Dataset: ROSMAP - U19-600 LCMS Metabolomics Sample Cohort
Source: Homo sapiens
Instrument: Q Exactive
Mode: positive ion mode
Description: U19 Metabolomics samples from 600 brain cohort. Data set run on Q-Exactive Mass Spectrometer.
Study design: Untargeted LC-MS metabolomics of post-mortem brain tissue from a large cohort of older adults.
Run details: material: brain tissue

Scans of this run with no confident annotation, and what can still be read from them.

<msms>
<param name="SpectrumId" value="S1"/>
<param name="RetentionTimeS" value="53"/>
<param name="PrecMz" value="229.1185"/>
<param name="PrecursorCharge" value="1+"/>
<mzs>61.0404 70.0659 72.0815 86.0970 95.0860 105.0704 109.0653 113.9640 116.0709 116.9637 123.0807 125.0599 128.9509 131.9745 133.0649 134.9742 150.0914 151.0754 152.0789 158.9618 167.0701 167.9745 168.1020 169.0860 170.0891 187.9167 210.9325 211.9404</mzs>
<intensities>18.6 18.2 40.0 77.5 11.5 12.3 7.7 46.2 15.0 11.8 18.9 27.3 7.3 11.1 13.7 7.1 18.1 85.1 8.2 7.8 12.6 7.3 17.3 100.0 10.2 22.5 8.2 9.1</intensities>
<assignment>"" "C4H8N+" "C4H10N+" "C5H12N+" "C7H11+" "C8H9+" "C7H9O+" "" "C5H10NO2+" "" "C8H11O+" "C7H9O2+" "" "" "C9H9O+ (loss of CH8N2O3)" "" "C9H12NO+ (loss of CH5NO3)" "C9H11O2+ (loss of CH6N2O2)" "" "" "C9H11O3+ (loss of CH6N2O)" "" "C9H14NO2+ (loss of CH3NO2)" "C9H13O3+ (loss of CH4N2O)" "" "" "" ""</assignment>
</msms>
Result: C10H17N2O4+; most likely C10H16N2O4 as [M+H]+. No structure assigned.

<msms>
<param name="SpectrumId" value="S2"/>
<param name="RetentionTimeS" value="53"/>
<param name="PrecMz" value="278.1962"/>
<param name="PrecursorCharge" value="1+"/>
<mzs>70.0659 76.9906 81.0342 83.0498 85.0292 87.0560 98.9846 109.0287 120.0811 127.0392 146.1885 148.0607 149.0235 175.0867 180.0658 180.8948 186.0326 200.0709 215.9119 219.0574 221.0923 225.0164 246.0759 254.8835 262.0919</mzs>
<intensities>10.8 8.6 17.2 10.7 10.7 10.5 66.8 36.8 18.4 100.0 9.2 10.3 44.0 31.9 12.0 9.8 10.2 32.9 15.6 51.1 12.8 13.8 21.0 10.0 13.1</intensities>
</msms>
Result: Fragments with one fitting formula: 148.0607 C5H10NO4+, 87.0560 C3H7N2O+.

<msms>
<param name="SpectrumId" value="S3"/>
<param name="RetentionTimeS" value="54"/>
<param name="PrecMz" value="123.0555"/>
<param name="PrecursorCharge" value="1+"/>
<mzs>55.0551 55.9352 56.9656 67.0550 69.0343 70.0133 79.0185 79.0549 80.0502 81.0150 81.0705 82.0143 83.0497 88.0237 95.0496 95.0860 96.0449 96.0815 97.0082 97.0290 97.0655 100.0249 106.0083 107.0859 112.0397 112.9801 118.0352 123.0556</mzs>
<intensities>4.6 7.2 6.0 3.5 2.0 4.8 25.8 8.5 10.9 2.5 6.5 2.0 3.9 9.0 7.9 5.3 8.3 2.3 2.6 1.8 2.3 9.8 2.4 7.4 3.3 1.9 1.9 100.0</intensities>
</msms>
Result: Likely Nicotinamide, NC(=O)c1cccnc1 (C6H6N2O, [M+H]+).

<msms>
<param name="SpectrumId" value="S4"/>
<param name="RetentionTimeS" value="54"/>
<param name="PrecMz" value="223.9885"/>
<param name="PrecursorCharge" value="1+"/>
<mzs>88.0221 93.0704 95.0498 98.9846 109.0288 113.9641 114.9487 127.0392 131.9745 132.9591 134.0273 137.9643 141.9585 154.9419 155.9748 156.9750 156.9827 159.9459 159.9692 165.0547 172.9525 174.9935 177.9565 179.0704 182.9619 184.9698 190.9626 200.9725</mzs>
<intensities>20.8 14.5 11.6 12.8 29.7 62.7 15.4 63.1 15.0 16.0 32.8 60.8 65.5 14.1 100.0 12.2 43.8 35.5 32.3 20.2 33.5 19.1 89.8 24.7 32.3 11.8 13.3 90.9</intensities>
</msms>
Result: Likely inorganic or metal-containing ion.

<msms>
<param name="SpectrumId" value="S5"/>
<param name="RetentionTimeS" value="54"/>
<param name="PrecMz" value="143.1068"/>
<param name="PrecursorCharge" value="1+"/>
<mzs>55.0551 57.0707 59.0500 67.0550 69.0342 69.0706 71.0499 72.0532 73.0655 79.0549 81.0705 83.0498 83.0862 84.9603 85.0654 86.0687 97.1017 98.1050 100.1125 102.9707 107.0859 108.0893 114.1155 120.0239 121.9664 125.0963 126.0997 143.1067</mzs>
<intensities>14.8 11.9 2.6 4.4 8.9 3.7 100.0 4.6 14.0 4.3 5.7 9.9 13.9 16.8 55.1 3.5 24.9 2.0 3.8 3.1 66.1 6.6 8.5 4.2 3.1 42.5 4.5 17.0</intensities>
<assignment>"C4H7+ (loss of C4H8O2)" "C4H9+ (loss of C4H6O2)" "" "C5H7+ (loss of C3H8O2)" "C4H5O+ (loss of C4H10O)" "" "C4H7O+ (loss of C4H8O)" "" "C4H9O+ (loss of C4H6O)" "C6H7+ (loss of C2H8O2)" "C6H9+ (loss of C2H6O2)" "C5H7O+ (loss of C3H8O)" "C6H11+ (loss of C2H4O2)" "" "C5H9O+ (loss of C3H6O)" "" "C7H13+ (loss of CH2O2)" "" "" "" "C8H11+ (loss of 2 H2O)" "" "" "" "" "C8H13O+ (loss of H2O)" "" "precursor"</assignment>
</msms>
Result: C8H15O2+; most likely C8H14O2 as [M+H]+. No structure assigned.

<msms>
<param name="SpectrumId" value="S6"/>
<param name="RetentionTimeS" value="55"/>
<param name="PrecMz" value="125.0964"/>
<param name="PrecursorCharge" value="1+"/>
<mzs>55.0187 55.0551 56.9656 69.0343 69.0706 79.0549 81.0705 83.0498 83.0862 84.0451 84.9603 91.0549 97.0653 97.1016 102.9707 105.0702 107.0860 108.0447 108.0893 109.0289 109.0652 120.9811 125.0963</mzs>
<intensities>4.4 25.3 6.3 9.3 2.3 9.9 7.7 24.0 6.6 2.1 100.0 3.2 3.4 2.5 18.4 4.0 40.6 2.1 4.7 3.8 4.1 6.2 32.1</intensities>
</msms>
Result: C8H13O+; most likely C8H12O as [M+H]+. No structure assigned.

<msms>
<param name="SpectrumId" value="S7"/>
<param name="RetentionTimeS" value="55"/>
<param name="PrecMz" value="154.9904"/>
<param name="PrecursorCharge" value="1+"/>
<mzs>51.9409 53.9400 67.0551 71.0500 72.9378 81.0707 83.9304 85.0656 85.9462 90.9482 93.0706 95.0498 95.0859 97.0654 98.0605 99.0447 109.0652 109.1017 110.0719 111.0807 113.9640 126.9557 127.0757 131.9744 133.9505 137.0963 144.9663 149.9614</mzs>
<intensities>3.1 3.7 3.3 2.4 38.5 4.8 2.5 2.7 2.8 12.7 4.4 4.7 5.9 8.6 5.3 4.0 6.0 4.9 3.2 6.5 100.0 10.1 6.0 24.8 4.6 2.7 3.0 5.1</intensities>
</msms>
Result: Likely inorganic or metal-containing ion.

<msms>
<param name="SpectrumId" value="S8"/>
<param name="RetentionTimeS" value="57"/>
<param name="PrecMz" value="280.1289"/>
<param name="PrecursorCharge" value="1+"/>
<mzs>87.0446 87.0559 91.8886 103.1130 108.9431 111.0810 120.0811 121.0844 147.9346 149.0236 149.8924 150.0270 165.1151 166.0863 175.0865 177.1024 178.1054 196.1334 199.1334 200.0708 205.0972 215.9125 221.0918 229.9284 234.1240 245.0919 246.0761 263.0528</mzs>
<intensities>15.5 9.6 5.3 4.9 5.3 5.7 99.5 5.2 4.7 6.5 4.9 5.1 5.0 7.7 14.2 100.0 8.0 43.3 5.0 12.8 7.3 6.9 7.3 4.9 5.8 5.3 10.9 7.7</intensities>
<assignment>"C4H7O2+" "C3H7N2O+" "" "" "" "C7H11O+" "C8H10N+" "" "" "C8H5O3+" "" "" "" "C9H12NO2+" "C10H11N2O+" "C10H13N2O+" "" "C11H18NO2+ (loss of C2N2O2)" "" "C12H10NO2+ (loss of CH8N2O2)" "C11H13N2O2+ (loss of C2H5NO2)" "" "C11H13N2O3+ (loss of C2H5NO)" "" "C12H16N3O2+ (loss of CH2O2)" "C13H13N2O3+ (loss of H2O + NH3)" "" ""</assignment>
</msms>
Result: [M+H]+ of C13H17N3O4; a weak lead is asparaginyl-phenylalanine, NC(=O)CC(N)C(=O)NC(Cc1ccccc1)C(=O)O or something close to it. Likely class: Carboxylic acids and derivatives.
Candidates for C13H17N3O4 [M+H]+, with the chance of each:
- asparaginyl-phenylalanine, NC(=O)CC(N)C(=O)NC(Cc1ccccc1)C(=O)O (0.53)
- Gly-Phe-Gly, NCC(=O)NC(Cc1ccccc1)C(=O)NCC(=O)O (0.03)
- something else (0.44)

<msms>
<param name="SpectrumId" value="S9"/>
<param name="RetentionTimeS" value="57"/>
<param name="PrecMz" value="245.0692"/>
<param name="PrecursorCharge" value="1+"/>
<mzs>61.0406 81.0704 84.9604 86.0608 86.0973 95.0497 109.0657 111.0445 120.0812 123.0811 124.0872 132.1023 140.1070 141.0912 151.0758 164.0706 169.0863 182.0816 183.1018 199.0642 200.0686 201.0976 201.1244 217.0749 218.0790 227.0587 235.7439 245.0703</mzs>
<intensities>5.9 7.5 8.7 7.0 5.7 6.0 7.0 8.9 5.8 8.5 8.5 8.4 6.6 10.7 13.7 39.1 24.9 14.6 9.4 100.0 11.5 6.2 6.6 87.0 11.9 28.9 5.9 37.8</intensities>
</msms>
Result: Likely metal adduct ion. A better scan would help confirm this.

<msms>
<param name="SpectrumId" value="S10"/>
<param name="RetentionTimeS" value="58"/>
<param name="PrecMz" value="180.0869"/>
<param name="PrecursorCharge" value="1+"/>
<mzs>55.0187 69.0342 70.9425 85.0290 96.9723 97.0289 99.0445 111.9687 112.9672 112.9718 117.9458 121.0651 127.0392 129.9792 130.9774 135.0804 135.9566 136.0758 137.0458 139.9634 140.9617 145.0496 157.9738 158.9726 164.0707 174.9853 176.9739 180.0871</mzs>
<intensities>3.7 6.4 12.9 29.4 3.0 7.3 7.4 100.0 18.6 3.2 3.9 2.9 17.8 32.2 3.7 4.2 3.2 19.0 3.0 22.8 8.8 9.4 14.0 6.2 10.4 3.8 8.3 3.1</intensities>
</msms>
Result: Best ion formula, uncertain: C6H14NO5+. Some main peaks are unassigned, so the spectrum may be mixed.

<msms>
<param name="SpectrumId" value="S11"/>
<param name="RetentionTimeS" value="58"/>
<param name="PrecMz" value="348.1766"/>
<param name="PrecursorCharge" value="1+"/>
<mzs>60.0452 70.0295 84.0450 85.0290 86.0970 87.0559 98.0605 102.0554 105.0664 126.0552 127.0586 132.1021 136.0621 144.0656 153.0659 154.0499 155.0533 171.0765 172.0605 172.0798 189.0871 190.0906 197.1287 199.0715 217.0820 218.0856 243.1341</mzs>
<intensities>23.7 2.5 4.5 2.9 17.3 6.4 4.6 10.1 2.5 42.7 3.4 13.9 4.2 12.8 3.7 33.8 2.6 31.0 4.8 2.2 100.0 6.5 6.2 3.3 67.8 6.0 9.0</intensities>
<assignment>"C2H6NO+" "" "C4H6NO+" "" "C5H12N+" "C3H7N2O+" "C5H8NO+" "C4H8NO2+" "" "C6H8NO2+" "" "C6H14NO2+" "" "C6H10NO3+" "" "C7H8NO3+" "" "C7H11N2O3+" "C7H10NO4+" "" "C7H13N2O4+" "" "C10H17N2O2+" "" "C8H13N2O5+" "" "C11H19N2O4+"</assignment>
</msms>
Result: [M+H]+ of C14H25N3O7; a weak lead is Ser-Glu-Ile, CCC(C)C(NC(=O)C(CCC(=O)O)NC(=O)C(N)CO)C(=O)O or something close to it. Likely class: Carboxylic acids and derivatives.
Candidates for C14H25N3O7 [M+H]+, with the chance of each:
- Ser-Glu-Leu, CC(C)CC(NC(=O)C(CCC(=O)O)NC(=O)C(N)CO)C(=O)O (0.24)
- Ser-Glu-Ile, CCC(C)C(NC(=O)C(CCC(=O)O)NC(=O)C(N)CO)C(=O)O (0.07)
- something else (0.69)

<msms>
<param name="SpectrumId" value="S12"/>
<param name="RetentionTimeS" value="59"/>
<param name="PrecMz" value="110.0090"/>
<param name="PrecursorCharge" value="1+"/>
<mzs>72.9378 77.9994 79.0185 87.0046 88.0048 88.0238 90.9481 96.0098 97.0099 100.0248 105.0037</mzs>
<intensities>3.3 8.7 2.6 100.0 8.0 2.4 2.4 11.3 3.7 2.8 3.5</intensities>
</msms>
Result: Reads as magnesium adduct ion (MgC3H4NO2+).

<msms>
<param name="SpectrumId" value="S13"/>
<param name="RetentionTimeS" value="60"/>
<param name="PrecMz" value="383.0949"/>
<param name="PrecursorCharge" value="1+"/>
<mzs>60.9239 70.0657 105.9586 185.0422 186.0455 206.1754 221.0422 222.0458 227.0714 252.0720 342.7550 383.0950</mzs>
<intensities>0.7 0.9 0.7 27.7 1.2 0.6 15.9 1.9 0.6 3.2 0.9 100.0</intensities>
<assignment>"" "" "" "C6H10NaO5+" "" "" "C9H10NaO5+" "" "" "" "" "precursor"</assignment>
</msms>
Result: Likely COc1cc(C(=O)OC2OC(CO)C(O)C(O)C2O)cc(O)c1OC or a close isomer (C15H20O10, [M+Na]+).
Candidates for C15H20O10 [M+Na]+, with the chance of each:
- Benzoic acid + 1O, 2MeO, O-Hex, COc1cc(C(=O)OC2OC(CO)C(O)C(O)C2O)cc(OC)c1O (0.11)
- Glucosyringic acid, COc1cc(C(=O)O)cc(OC)c1OC1OC(CO)C(O)C(O)C1O (0.10)
- COc1cc(C(=O)OC2OC(CO)C(O)C(O)C2O)cc(O)c1OC (0.05)
- something else (0.74)

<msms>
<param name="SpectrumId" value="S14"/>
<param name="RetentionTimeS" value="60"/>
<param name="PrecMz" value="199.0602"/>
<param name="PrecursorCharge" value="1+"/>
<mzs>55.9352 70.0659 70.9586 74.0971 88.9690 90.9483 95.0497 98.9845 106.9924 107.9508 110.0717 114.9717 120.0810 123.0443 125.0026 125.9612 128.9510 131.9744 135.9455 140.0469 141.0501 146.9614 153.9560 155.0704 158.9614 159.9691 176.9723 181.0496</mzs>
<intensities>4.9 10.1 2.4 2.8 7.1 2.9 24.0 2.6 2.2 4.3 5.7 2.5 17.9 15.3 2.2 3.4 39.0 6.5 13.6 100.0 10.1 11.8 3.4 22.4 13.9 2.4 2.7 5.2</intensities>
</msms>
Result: Losses from the precursor: CO2 to 155.0704. Fragments with one fitting formula: 155.0704 C8H11O3+, 123.0443 C7H7O2+, 120.0810 C8H10N+, 95.0497 C6H7O+. Possible markers: 120.0810 (phenylalanine immonium).

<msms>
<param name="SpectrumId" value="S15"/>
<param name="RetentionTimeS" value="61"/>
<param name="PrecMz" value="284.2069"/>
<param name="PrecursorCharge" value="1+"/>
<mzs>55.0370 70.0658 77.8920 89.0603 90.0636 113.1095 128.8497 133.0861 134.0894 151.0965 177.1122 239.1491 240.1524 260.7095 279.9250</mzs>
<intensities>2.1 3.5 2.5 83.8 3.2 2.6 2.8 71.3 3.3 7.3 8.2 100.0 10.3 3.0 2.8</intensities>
<assignment>"" "" "" "C4H9O2+" "" "" "" "C6H13O3+" "" "C6H15O4+" "" "C10H23O6+ (loss of C2H7N)" "" "" ""</assignment>
</msms>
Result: [M+NH4]+ of C12H26O6; best candidate, uncertain: 3,6,9,12,15-Pentaoxaheptadecan-1-ol, CCOCCOCCOCCOCCOCCO. Likely class: Organooxygen compounds.
Candidates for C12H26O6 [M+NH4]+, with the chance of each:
- 3,6,9,12,15-Pentaoxaheptadecan-1-ol, CCOCCOCCOCCOCCOCCO (0.55)
- something else (0.45)

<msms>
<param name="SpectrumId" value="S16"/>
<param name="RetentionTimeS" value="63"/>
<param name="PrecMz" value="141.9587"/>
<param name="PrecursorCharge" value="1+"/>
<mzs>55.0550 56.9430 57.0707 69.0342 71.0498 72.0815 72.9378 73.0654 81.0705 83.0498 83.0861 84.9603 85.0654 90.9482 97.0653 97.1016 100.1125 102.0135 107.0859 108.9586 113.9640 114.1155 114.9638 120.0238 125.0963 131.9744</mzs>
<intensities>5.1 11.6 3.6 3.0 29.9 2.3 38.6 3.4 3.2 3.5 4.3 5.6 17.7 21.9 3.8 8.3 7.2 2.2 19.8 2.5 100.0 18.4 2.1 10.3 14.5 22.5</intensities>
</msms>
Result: Reads as iron adduct ion (FeC3H4NO2+).

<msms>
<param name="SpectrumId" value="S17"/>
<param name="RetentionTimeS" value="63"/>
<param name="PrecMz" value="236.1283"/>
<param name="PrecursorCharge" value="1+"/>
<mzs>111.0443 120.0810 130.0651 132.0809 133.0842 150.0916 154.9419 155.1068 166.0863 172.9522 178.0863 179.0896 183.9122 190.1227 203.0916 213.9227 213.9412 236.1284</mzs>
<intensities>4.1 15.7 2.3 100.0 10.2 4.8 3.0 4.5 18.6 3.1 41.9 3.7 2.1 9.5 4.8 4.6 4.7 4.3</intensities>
<assignment>"C6H7O2+" "C8H10N+ phenylalanine immonium" "" "C9H10N+" "" "C9H12NO+ (loss of C4H6O2)" "" "C9H15O2+ (loss of C4H3NO)" "C9H12NO2+ from *NC(Cc1ccccc1)C(=O)O" "" "C10H12NO2+ from *CNC(Cc1ccccc1)C(=O)O" "" "" "C12H16NO+ (loss of CH2O2)" "" "" "" "precursor"</assignment>
</msms>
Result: Likely 2-(3-oxobutylamino)-3-phenylpropanoic acid, CC(=O)CCNC(Cc1ccccc1)C(=O)O (C13H17NO3, [M+H]+). Likely class: Carboxylic acids and derivatives.
Candidates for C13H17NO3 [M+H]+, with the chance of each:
- 2-(3-oxobutylamino)-3-phenylpropanoic acid, CC(=O)CCNC(Cc1ccccc1)C(=O)O (0.72)
- something else (0.28)

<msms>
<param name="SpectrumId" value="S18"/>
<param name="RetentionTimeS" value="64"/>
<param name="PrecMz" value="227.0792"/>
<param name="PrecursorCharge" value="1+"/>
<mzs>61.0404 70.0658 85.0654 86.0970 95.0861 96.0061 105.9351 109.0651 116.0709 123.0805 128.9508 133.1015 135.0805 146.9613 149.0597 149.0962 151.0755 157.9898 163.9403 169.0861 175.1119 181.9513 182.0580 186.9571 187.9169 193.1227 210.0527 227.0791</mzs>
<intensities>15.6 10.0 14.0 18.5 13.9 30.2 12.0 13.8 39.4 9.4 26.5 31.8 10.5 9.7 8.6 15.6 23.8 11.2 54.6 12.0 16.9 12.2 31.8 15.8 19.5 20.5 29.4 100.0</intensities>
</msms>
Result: The ion is C11H12N2NaO2+.

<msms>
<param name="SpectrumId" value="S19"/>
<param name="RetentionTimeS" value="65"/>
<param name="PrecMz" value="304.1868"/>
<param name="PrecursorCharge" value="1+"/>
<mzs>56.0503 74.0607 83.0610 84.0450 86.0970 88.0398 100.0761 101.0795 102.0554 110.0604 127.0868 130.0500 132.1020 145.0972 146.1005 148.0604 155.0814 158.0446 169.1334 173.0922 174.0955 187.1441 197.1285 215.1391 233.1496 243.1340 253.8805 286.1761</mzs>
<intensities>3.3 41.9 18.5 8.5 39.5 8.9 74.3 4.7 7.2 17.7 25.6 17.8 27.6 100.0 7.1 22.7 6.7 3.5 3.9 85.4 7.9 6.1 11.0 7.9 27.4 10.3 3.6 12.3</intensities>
<assignment>"" "C3H8NO+" "C4H7N2+" "C4H6NO+" "C5H12N+" "C3H6NO2+" "C5H10NO+" "" "C4H8NO2+" "C6H8NO+" "C6H11N2O+" "C5H8NO3+" "C6H14NO2+" "C6H13N2O2+" "" "C5H10NO4+" "C7H11N2O2+" "" "" "C7H13N2O3+" "" "C9H19N2O2+" "C10H17N2O2+" "C10H19N2O3+ (loss of C3H7NO2)" "C10H21N2O4+ (loss of C3H5NO)" "C11H19N2O4+ (loss of C2H7NO)" "" "C13H24N3O4+ (loss of H2O)"</assignment>
</msms>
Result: [M+H]+ of C13H25N3O5; a weak lead is Ala-Thr-Leu, CC(C)CC(NC(=O)C(NC(=O)C(C)N)C(C)O)C(=O)O or something close to it. Likely class: Polypeptides.
Candidates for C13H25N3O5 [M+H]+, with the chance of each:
- Ala-Thr-Leu, CC(C)CC(NC(=O)C(NC(=O)C(C)N)C(C)O)C(=O)O (0.27)
- Ala-Thr-Ile, CCC(C)C(NC(=O)C(NC(=O)C(C)N)C(C)O)C(=O)O (0.07)
- something else (0.66)
